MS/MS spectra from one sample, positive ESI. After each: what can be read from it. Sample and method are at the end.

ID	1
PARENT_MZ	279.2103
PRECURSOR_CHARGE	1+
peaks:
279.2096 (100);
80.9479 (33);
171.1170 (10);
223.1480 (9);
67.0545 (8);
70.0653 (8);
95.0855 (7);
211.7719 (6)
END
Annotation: Mass differences fit C4H8 to 223.1480. By mass alone: 171.1170 C13H15+, 95.0855 C7H11+, 70.0653 C4H8N+, 67.0545 C5H7+. Commonly read as 70.0653 (proline immonium), though other structures fit. It comes off at 242 s.

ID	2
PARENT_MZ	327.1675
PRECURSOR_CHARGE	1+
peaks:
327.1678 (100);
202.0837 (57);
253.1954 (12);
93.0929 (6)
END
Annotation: Likely formula C17H24N2O3 ([M+Na]+, ion C17H24N2NaO3+). It comes off at 236 s.
Peaks:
  202.0837 C10H13NNaO2+
  327.1678 precursor

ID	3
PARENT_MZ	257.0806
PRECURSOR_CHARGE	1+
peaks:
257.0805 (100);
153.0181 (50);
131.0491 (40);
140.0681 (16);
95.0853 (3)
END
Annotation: Likely formula C15H12O4 ([M+H]+, ion C15H13O4+). It comes off at 301 s.
Possible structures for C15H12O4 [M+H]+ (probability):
  O=C1CC(=C2C=CCC=C2)Oc2cc(O)cc(O)c21 (in silico): 0.10
  Pinocembrin chalcone, O=C(C=Cc1ccccc1)c1c(O)cc(O)cc1O: 0.07
  not listed: 0.83
Peaks:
  131.0491 C9H7O+
  153.0181 C7H5O4+
  257.0805 precursor

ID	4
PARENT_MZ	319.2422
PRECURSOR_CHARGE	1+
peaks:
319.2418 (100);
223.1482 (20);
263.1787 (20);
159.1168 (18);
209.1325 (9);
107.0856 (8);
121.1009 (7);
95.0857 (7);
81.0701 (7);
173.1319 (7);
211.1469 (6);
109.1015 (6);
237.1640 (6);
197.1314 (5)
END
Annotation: Tentative composition C24H31+. It comes off at 270 s.
Peaks:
  81.0701 C6H9+
  95.0857 C7H11+
  107.0856 C8H11+
  109.1015 C8H13+
  121.1009 C9H13+
  159.1168 C12H15+
  173.1319 C13H17+
  197.1314 C15H17+
  209.1325 C16H17+
  223.1482 C17H19+
  237.1640 C18H21+
  263.1787 C20H23+
  319.2418 precursor

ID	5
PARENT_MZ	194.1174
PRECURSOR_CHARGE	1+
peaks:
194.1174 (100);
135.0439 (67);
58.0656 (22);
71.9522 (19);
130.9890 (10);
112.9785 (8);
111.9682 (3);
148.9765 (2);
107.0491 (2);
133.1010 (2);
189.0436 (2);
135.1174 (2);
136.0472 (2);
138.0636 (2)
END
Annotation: Likely formula C11H16NO2 ([M]+, ion C11H16NO2+). It comes off at 258 s.
Possible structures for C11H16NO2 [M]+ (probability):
  (4-carboxyphenyl)methyl-trimethylazanium, C[N+](C)(C)Cc1ccc(C(=O)O)cc1: 0.48
  (3-carboxyphenyl)methyl-trimethylazanium, C[N+](C)(C)Cc1cccc(C(=O)O)c1: 0.03
  not listed: 0.49
Peaks:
  58.0656 C3H8N+
  135.0439 C8H7O2+
  194.1174 precursor

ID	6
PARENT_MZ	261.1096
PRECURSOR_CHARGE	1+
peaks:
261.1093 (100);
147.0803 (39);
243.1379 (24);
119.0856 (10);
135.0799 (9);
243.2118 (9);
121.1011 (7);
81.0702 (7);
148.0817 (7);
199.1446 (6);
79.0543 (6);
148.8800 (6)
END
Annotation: Likely formula C13H18O4 ([M+Na]+, ion C13H18NaO4+). A better scan would help confirm this. It comes off at 261 s.
Peaks:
  79.0543 C6H7+
  81.0702 C6H9+
  119.0856 C9H11+
  121.1011 C9H13+
  135.0799 C9H11O+
  147.0803 C10H11O+
  261.1093 precursor

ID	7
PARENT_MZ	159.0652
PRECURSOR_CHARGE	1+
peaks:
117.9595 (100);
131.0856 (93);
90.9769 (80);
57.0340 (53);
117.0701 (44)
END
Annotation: Reads as inorganic or metal-containing ion. A better scan would help confirm this. It comes off at 260 s.

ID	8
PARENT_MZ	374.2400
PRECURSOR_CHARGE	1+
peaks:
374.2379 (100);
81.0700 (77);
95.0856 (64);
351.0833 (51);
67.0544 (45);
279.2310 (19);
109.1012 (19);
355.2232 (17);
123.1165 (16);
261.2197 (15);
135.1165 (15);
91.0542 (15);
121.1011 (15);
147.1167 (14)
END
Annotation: By mass alone: 147.1167 C11H15+, 135.1165 C10H15+, 123.1165 C9H15+, 121.1011 C9H13+, 109.1012 C8H13+, 95.0856 C7H11+, 91.0542 C7H7+, 81.0700 C6H9+, 67.0544 C5H7+. Commonly read as 91.0542 (benzyl or tropylium), though other structures fit. It comes off at 237 s.

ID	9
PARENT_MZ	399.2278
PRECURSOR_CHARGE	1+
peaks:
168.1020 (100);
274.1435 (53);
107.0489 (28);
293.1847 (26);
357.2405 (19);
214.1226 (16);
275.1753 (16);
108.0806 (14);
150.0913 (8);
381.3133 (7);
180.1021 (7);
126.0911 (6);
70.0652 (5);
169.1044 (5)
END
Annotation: Likely formula C23H30N2O4 ([M+H]+, ion C23H31N2O4+). It comes off at 275 s.
Peaks:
  70.0652 C4H8N+
  107.0489 C7H7O+
  108.0806 C7H10N+
  126.0911 C7H12NO+
  150.0913 C9H12NO+
  168.1020 C9H14NO2+
  180.1021 C10H14NO2+
  214.1226 C14H16NO+
  274.1435 C16H20NO3+
  275.1753 C16H23N2O2+

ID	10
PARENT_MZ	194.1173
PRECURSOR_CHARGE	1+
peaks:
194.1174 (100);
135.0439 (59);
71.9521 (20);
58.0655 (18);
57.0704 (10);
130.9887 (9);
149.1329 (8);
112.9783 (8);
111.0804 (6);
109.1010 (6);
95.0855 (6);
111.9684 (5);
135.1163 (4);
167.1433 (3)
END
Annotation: Likely formula C11H16NO2 ([M]+, ion C11H16NO2+). It comes off at 287 s.
Possible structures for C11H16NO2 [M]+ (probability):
  (4-carboxyphenyl)methyl-trimethylazanium, C[N+](C)(C)Cc1ccc(C(=O)O)cc1: 0.46
  not listed: 0.54
Peaks:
  57.0704 C4H9+
  58.0655 C3H8N+
  95.0855 C7H11+
  109.1010 C8H13+
  111.0804 C7H11O+
  135.0439 C8H7O2+
  135.1163 C10H15+
  194.1174 precursor

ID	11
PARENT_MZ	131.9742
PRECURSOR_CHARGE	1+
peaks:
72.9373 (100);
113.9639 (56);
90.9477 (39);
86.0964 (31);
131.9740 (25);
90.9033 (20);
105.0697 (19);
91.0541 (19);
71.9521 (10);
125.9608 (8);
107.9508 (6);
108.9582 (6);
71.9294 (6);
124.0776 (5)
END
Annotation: Reads as inorganic or metal-containing ion. It comes off at 226 s.

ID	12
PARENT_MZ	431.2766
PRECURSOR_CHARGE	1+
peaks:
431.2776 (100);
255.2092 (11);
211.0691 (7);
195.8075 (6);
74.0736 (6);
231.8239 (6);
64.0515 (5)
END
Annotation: Tentative composition C24H40NaO5+. A better scan would help confirm this. It comes off at 284 s.

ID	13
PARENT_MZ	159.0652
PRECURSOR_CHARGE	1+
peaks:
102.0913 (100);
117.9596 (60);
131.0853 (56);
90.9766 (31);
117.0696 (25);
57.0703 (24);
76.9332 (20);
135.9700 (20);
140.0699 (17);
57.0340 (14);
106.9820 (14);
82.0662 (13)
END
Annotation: Reads as inorganic or metal-containing ion. A better scan would help confirm this. It comes off at 284 s.

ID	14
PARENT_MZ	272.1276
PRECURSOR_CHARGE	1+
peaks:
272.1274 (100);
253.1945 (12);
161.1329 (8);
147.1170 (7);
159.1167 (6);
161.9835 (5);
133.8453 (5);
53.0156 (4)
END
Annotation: Ion formula C16H18NO3+; adduct and structure open. A better scan would help confirm this. It comes off at 268 s.

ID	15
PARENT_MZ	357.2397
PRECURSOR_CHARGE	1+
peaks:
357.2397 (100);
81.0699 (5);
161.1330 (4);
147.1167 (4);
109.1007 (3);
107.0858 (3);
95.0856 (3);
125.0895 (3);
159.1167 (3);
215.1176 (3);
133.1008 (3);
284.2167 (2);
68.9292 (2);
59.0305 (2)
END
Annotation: Tentative composition C21H34NaO3+. A better scan would help confirm this. It comes off at 278 s.
Possible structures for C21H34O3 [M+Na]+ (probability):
  CC(=O)C1(O)CCC2C3CCC4CC(O)CCC4(C)C3CCC21C: 0.20
  5alpha-pregnan-3alpha,11beta-diol-20-one, CC(=O)C1CCC2C3CCC4CC(O)CCC4(C)C3C(O)CC12C: 0.04
  not listed: 0.76
Peaks:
  81.0699 C6H9+
  95.0856 C7H11+
  107.0858 C8H11+
  109.1007 C8H13+
  133.1008 C10H13+
  147.1167 C11H15+
  159.1167 C12H15+
  161.1330 C12H17+
  357.2397 precursor

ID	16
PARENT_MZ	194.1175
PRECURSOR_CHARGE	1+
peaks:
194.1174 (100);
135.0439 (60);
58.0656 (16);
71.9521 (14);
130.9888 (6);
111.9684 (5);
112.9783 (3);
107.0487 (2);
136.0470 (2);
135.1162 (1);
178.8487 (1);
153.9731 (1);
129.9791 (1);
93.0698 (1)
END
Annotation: Likely formula C11H16NO2 ([M]+, ion C11H16NO2+). It comes off at 226 s.
Possible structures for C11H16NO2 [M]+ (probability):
  (4-carboxyphenyl)methyl-trimethylazanium, C[N+](C)(C)Cc1ccc(C(=O)O)cc1: 0.48
  (3-carboxyphenyl)methyl-trimethylazanium, C[N+](C)(C)Cc1cccc(C(=O)O)c1: 0.03
  not listed: 0.49
Peaks:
  58.0656 C3H8N+
  135.0439 C8H7O2+
  194.1174 precursor

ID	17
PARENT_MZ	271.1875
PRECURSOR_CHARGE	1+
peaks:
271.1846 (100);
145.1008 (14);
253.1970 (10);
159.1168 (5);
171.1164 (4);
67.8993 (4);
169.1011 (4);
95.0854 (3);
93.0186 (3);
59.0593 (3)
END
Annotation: Reads as inorganic or metal-containing ion. A better scan would help confirm this. It comes off at 278 s.

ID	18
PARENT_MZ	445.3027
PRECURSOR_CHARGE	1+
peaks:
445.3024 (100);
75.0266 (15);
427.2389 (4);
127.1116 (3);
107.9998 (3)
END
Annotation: Tentative composition C24H42N2NaO4+. A better scan would help confirm this. It comes off at 290 s.

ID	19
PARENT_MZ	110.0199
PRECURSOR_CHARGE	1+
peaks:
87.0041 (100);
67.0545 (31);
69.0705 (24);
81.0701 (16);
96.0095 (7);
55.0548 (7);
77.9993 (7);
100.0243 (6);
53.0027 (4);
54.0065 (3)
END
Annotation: Reads as magnesium adduct ion (MgC2H4N3O+). A better scan would help confirm this. It comes off at 253 s.

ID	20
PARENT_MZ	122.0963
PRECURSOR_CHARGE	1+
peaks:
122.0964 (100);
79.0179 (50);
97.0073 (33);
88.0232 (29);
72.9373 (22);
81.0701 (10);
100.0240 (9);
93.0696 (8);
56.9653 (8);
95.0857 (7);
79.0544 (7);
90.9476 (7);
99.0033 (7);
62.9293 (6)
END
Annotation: Ion formula C8H12N+; adduct and structure open. It comes off at 245 s.

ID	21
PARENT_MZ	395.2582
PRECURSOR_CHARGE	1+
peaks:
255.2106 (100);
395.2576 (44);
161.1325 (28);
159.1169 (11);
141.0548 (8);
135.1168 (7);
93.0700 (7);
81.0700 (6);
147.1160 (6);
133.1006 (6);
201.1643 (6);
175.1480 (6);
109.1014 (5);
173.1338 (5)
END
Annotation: Tentative composition C26H35O3+. This ion alone may not settle the call. It comes off at 291 s.
Peaks:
  81.0700 C6H9+
  93.0700 C7H9+
  109.1014 C8H13+
  133.1006 C10H13+
  135.1168 C10H15+
  141.0548 C7H9O3+
  147.1160 C11H15+
  159.1169 C12H15+
  161.1325 C12H17+
  175.1480 C13H19+
  201.1643 C15H21+
  255.2106 C19H27+
  395.2576 precursor

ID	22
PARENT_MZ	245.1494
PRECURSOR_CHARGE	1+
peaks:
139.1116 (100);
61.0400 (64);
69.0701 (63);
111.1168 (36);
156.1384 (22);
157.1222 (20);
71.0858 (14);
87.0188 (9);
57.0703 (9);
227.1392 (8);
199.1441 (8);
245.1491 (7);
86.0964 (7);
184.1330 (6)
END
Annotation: [M+H]+ of C11H20N2O4; best candidate, uncertain: 2-(carbamoylcarbamoyl)-2-ethyl-3-methylhexanoic acid, CCCC(C)C(CC)(C(=O)O)C(=O)NC(N)=O. Class: Carboxylic acids and derivatives. It comes off at 251 s.
Possible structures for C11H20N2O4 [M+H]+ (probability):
  2-(carbamoylcarbamoyl)-2-ethyl-3-methylhexanoic acid, CCCC(C)C(CC)(C(=O)O)C(=O)NC(N)=O: 0.67
  not listed: 0.33
Peaks:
  57.0703 C4H9+
  69.0701 C5H9+
  71.0858 C5H11+
  86.0964 C5H12N+
  87.0188 C2H3N2O2+
  111.1168 C8H15+
  139.1116 C9H15O+
  156.1384 C9H18NO+
  157.1222 C9H17O2+
  184.1330 C10H18NO2+
  199.1441 C10H19N2O2+
  227.1392 C11H19N2O3+
  245.1491 precursor

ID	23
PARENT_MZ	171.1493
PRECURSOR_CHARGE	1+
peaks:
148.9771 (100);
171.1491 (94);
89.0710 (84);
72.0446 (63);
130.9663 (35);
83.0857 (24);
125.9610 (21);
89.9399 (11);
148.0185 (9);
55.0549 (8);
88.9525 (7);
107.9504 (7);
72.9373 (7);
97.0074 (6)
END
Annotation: Tentative composition C9H19N2O+. It comes off at 228 s.
Peaks:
  55.0549 C4H7+
  72.0446 C3H6NO+
  83.0857 C6H11+
  89.0710 C3H9N2O+
  171.1491 precursor

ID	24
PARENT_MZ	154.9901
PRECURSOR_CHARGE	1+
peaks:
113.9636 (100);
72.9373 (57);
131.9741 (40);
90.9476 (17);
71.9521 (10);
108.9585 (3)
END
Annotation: Reads as inorganic or metal-containing ion. It comes off at 233 s.

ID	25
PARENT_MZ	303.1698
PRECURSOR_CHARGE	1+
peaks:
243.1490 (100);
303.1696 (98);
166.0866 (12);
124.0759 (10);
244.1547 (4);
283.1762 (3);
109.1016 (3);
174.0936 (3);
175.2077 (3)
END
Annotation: [M+H]+ of C17H22N2O3; a weak lead is CCC1=C(C)C(=O)NC1=Cc1[nH]c(C)c(CCC(=O)O)c1C or something close to it. Class: Tetrapyrroles and derivatives. It comes off at 272 s.
Possible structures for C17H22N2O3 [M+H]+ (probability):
  CCC1=C(C)C(=O)NC1=Cc1[nH]c(C)c(CCC(=O)O)c1C: 0.29
  CCC1=C(CC)C(=Cc2[nH]cc(CCC(=O)O)c2C)NC1=O: 0.05
  CCC1=C(C)C(=O)NC1=Cc1cc(C)c(CCCC(=O)O)[nH]1: 0.04
  not listed: 0.62
Peaks:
  124.0759 C7H10NO+
  166.0866 C9H12NO2+
  243.1490 C15H19N2O+
  303.1696 precursor

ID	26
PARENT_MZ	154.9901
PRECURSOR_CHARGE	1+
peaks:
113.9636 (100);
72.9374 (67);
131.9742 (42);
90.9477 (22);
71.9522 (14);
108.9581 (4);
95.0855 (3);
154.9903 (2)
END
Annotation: Reads as inorganic or metal-containing ion. It comes off at 271 s.

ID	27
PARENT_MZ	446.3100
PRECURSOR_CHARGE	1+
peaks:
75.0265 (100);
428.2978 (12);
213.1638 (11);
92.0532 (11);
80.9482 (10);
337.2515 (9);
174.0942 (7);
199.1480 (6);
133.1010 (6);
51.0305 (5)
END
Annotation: Tentative composition C27H44NO2S+. It comes off at 276 s.
Possible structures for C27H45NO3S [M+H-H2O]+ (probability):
  CSCCNC(=O)CCC(C)C1CCC2C3C(=O)CC4CC(O)CCC4(C)C3CCC12C (in silico): 0.14
  not listed: 0.86
Peaks:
  75.0265 C3H7S+
  92.0532 C3H10NS+
  133.1010 C10H13+
  174.0942 C8H16NOS+
  199.1480 C15H19+
  213.1638 C16H21+
  337.2515 C24H33O+
  428.2978 C27H42NOS+

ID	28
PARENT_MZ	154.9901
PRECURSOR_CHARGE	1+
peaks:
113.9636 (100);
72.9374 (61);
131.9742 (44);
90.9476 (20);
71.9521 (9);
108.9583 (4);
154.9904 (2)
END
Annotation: Reads as inorganic or metal-containing ion. It comes off at 295 s.

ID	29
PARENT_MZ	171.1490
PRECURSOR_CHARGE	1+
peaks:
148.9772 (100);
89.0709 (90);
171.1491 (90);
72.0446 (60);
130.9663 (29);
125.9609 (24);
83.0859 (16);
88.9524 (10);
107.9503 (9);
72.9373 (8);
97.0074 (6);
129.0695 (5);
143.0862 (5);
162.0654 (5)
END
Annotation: Tentative composition C9H19N2O+. It comes off at 267 s.
Peaks:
  72.0446 C3H6NO+
  83.0859 C6H11+
  89.0709 C3H9N2O+
  171.1491 precursor

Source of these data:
Source: Rattus
Mass spectrometer: Q Exactive
Preparation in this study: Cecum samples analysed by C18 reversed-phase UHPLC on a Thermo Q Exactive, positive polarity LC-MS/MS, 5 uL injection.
Material: cecum
Method: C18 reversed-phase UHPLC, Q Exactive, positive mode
Data set: SEED - Rat Cecum
